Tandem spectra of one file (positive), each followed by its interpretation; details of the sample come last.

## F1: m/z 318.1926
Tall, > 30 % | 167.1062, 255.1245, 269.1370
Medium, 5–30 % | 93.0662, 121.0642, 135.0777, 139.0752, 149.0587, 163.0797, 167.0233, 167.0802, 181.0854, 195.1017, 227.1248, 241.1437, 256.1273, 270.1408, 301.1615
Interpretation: Composition C15H28NO6+; not identified further. A better scan would help confirm this. Eluted at 358 s.

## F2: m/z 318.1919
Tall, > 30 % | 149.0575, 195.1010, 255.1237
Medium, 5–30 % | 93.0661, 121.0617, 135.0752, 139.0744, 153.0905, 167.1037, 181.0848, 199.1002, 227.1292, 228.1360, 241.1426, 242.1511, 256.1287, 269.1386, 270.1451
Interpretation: C15H28NO6+; most likely C15H24O6 as [M+NH4]+. No structure assigned. A better scan would help confirm this. Eluted at 359 s.
Peak formulas, by exact mass: 269.1386 = C14H21O5+ (loss of CH7NO); 255.1237 = C13H19O5+ (loss of C2H9NO); 241.1426 = C13H21O4+ (loss of C2H7NO2); 228.1360 = C15H18NO+ (loss of H10O5); 153.0905 = C9H13O2+ (loss of C6H15NO4); 139.0744 = C8H11O2+ (loss of C7H17NO4)

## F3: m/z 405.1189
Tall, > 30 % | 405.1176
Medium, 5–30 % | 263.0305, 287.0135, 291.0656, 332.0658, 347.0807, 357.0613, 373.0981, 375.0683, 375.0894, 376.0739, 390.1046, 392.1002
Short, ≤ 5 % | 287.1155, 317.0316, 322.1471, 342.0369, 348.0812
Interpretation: Composition C20H21O9+; not identified further. A better scan would help confirm this. Eluted at 360 s.

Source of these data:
Organism: Citrus sinensis
Instrument: maXis 4G
Study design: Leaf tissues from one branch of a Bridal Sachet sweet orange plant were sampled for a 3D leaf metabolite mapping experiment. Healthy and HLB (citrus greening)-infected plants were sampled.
Material: leaf
Extract: ethanol (100%)
Dataset: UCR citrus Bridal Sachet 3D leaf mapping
Keywords: citrus, orange, HLB, greening, leaf
